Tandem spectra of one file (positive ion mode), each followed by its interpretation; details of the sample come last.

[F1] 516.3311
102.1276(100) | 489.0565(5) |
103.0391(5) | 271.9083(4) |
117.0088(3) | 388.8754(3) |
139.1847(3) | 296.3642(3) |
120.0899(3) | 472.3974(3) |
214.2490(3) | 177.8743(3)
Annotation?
Fragments with one fitting formula: 102.1276 C6H16N+. Ranked ion formulas (unconfirmed): C30H46NO6+ (score 0.11, explains 34%). RT = 3.0 min

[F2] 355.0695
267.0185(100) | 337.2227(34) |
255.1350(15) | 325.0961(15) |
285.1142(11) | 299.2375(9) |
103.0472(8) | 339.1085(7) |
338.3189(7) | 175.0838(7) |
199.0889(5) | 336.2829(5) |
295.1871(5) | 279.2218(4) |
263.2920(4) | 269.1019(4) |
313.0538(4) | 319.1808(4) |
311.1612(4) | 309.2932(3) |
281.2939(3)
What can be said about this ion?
Likely siloxane background ion. This scan alone may not settle the call. RT = 3.2 min

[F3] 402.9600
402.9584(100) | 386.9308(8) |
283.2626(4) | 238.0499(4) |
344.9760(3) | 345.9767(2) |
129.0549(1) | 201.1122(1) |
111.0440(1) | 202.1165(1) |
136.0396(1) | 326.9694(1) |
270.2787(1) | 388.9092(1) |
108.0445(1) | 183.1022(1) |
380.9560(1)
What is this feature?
Fragments with one fitting formula: 129.0549 C6H9O3+, 111.0440 C6H7O2+, 108.0445 C6H6NO+. RT = 3.2 min

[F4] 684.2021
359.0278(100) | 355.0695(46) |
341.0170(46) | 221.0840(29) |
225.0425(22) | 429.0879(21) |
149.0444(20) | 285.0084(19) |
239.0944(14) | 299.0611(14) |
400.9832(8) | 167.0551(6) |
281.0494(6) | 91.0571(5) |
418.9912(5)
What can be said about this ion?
Likely siloxane background ion. RT = 3.4 min

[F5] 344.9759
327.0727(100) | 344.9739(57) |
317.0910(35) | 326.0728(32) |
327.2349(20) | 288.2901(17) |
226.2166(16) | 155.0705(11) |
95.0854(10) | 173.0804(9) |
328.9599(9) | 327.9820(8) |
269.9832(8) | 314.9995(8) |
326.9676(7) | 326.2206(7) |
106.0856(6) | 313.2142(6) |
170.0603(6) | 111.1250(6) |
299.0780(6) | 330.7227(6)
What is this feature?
Fragments with one fitting formula: 106.0856 C4H12NO2+, 95.0854 C7H11+. RT = 3.5 min

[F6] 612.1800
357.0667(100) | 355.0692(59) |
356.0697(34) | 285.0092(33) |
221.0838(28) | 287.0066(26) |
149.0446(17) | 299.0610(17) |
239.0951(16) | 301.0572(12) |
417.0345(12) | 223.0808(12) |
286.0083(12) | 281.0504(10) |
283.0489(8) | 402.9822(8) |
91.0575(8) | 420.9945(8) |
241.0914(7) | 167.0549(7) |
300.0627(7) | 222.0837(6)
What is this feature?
Likely siloxane background ion. This scan alone may not settle the call. RT = 3.6 min

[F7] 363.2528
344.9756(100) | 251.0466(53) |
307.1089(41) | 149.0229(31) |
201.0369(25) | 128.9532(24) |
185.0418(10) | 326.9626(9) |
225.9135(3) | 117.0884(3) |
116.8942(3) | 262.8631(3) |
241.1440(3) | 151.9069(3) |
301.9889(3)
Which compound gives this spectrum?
Best ion formula, uncertain: C22H35O4+. Some main peaks are unassigned, so the spectrum may be mixed. RT = 3.8 min

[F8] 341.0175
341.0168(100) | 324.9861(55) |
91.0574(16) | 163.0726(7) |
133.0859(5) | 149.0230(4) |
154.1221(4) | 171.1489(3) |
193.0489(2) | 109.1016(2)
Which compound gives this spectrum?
Likely inorganic or metal-containing ion. This scan alone may not settle the call. RT = 3.9 min

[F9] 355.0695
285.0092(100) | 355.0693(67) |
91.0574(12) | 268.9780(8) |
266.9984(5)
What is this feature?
Likely siloxane background ion. RT = 4.1 min

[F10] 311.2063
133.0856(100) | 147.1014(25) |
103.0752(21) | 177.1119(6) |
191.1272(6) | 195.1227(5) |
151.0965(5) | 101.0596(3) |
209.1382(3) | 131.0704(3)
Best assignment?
Likely formula C14H30O7 ([M+H]+, ion C14H31O7+). RT = 4.3 min.
Peak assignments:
- 103.0752 C5H11O2+
- 133.0856 C6H13O3+ (loss of C8H18O4)
- 147.1014 C7H15O3+ (loss of C7H16O4)
- 151.0965 C6H15O4+ (loss of C8H16O3)
- 177.1119 C8H17O4+ (loss of C6H14O3)
- 191.1272 C9H19O4+ (loss of C5H12O3)
- 195.1227 C8H19O5+ (loss of C6H12O2)
Chance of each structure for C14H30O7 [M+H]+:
- COCCOCCOCCOCCOCCOCCOC, p=0.24
- OCCCOCCOCCOCCOCCOCCCO, p=0.06
- CC(O)COC(C)COCCOCCOCCOCCO (in silico), p=0.03
- CC(O)COCCOCCOCCOCCOCC(C)O (in silico), p=0.03
- none of these, p=0.64

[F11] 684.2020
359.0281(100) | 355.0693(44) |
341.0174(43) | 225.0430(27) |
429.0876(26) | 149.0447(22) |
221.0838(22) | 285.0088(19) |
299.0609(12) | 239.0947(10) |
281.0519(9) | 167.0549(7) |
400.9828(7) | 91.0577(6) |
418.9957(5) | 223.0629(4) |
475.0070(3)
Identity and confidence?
Likely siloxane background ion. RT = 4.5 min

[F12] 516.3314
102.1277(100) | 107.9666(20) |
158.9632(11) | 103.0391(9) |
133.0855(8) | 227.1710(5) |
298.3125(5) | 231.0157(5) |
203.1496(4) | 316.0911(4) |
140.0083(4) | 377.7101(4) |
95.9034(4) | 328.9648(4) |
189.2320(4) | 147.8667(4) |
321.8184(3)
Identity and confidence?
Fragments with one fitting formula: 103.0391 C4H7O3+, 102.1277 C6H16N+. RT = 4.5 min

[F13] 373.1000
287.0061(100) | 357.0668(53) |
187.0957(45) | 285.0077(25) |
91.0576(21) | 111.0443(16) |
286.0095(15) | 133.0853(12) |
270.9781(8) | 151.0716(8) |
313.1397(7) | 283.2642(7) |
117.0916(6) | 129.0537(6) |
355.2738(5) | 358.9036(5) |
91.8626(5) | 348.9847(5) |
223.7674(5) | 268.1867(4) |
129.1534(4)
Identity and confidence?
Fragments with one fitting formula: 117.0916 C6H13O2+, 111.0443 C6H7O2+. RT = 4.6 min

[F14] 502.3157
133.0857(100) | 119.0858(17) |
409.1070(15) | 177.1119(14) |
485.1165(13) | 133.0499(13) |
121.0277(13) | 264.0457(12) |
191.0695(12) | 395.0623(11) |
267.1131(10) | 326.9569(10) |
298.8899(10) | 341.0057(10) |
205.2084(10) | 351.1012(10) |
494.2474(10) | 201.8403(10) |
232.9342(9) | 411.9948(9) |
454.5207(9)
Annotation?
Best ion formula, uncertain: C29H44NO6+. This scan alone may not settle the call. RT = 4.6 min.
Peak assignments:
- 119.0858 C9H11+
- 121.0277 C7H5O2+
- 133.0499 C5H9O4+
- 191.0695 C11H11O3+

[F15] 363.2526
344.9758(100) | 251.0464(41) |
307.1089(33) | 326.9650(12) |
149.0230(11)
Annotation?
Best ion formula, uncertain: C22H35O4+. Some main peaks are unassigned, so the spectrum may be mixed. RT = 4.8 min

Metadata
Organism or sample type: Homo sapiens
Mass spectrometer: LTQ Orbitrap Velos
Preparation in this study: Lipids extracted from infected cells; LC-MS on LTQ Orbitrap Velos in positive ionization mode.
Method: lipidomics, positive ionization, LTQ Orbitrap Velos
Material: cells
Strain: 2B4
Treatment: icSARS-CoV delta ORF6 mutant infection
Dose: MOI 5
Time: 12 h post-infection
Project: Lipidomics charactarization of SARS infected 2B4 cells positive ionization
